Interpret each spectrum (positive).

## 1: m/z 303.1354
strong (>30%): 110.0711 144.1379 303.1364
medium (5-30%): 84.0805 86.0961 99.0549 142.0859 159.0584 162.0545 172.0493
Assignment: Tentative composition C13H23N2O4S+. Elutes at 3.9 min.
Fragment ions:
  84.0805: C5H10N+
  86.0961: C5H12N+
  99.0549: C4H7N2O+
  142.0859: C7H12NO2+
  144.1379: C8H18NO+
  159.0584: C6H11N2OS+
  162.0545: C9H8NO2+
  303.1364: C13H23N2O4S+ precursor

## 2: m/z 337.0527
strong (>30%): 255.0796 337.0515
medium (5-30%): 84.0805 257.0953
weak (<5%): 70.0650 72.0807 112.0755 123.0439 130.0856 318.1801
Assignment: Losses from the precursor: SO3 to 257.0953. Fragments with one fitting formula: 123.0439 C7H7O2+, 84.0805 C5H10N+, 72.0807 C4H10N+, 70.0650 C4H8N+. Formula: undetermined. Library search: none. Elutes at 3.9 min.

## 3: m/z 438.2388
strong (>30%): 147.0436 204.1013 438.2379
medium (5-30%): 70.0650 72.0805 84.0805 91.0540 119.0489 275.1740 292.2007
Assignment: Tentatively Dicoumaroyl Spermidine, O=C(C=Cc1ccc(O)cc1)NCCCCNCCCNC(=O)C=Cc1ccc(O)cc1 (C25H31N3O4, [M+H]+). Elutes at 3.9 min.
Fragment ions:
  70.0650: C4H8N+
  72.0805: C4H10N+
  84.0805: C5H10N+
  91.0540: C7H7+
  119.0489: C8H7O+
  147.0436: C9H7O2+
  204.1013: C12H14NO2+
  275.1740: C16H23N2O2+
  292.2007: C16H26N3O2+
  438.2379: C25H32N3O4+ precursor
Candidates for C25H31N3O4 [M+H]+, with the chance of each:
  Dicoumaroyl Spermidine, O=C(C=Cc1ccc(O)cc1)NCCCCNCCCNC(=O)C=Cc1ccc(O)cc1, p=0.52
  O=C1CC(c2ccc(O)cc2)NCCCN(C(=O)C=Cc2ccc(O)cc2)CCCCN1, p=0.09
  O=C1CC(c2ccc(O)cc2)NCCCCN(C(=O)C=Cc2ccc(O)cc2)CCCN1 (in silico), p=0.03
  something else, p=0.36

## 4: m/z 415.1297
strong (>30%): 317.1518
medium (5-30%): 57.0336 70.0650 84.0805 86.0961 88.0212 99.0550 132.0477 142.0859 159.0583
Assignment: [M+H]+ of C14H27N2O8PS, probably CCC(=O)SCCNC(=O)CCNC(=O)C(O)C(C)(C)COP(=O)(O)O. Likely class: Carboxylic acids and derivatives. Elutes at 3.9 min.
Fragment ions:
  57.0336: C3H5O+
  70.0650: C4H8N+
  84.0805: C5H10N+
  86.0961: C5H12N+
  88.0212: C3H6NS+
  99.0550: C4H7N2O+
  132.0477: C5H10NOS+ (*NCCSC(=O)CC)
  142.0859: C7H12NO2+
  159.0583: C6H11N2OS+
  317.1518: C14H25N2O4S+ (*CC(C)(C)C(O)C(=O)NCCC(=O)NCCSC(=O)CC)
Candidates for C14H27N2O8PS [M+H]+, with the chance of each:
  CCC(=O)SCCNC(=O)CCNC(=O)C(O)C(C)(C)COP(=O)(O)O, p=0.77
  something else, p=0.23

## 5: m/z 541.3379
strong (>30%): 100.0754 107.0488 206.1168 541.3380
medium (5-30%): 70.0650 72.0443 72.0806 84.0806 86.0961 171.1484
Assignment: Tentative composition C30H45N4O5+. Elutes at 3.9 min.
Fragment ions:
  70.0650: C4H8N+
  72.0443: C3H6NO+
  72.0806: C4H10N+
  84.0806: C5H10N+
  86.0961: C5H12N+
  100.0754: C5H10NO+
  107.0488: C7H7O+
  171.1484: C9H19N2O+
  206.1168: C12H16NO2+
  541.3380: C30H45N4O5+ precursor

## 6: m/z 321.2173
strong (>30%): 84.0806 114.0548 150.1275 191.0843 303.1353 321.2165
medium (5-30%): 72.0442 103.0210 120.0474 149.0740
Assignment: Fragments with one fitting formula: 150.1275 C10H16N+, 114.0548 C5H8NO2+, 84.0806 C5H10N+, 72.0442 C3H6NO+. Formula: undetermined. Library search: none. Elutes at 3.9 min.

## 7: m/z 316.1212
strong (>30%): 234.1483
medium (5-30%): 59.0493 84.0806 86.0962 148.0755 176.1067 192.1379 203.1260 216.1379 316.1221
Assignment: Candidate ion formulas, none certain: C14H22NO5S+ (92% of fragment height). If right, neutral C14H21NO5S, [M+H]+. If C14H22NO5S+: assigned ions: 234.1483 C14H20NO2+, 216.1379 C14H18NO+, 192.1379 C12H18NO+, 176.1067 C11H14NO+, 148.0755 C9H10NO+, 86.0962 C5H12N+, 84.0806 C5H10N+, 59.0493 C3H7O+. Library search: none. Elutes at 3.9 min.

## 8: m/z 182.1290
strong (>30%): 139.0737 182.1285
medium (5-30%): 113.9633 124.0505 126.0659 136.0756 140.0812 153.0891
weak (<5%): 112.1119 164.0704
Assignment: Likely formula C9H15N3O ([M+H]+, ion C9H16N3O+). Elutes at 3.9 min.
Fragment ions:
  112.1119: C7H14N+ loss of C2H2N2O
  124.0505: C5H6N3O+ loss of C4H10
  126.0659: C5H8N3O+ loss of C4H8
  136.0756: C8H10NO+ loss of CH6N2
  139.0737: C6H9N3O+•
  140.0812: C6H10N3O+ loss of C3H6
  153.0891: C7H11N3O+•
  182.1285: C9H16N3O+ precursor

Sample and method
Organism or sample type: Mus musculus
Instrument: Q Exactive
Run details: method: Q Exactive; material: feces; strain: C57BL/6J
Study: Hyperglycemic Gut Antibiotic Resilience
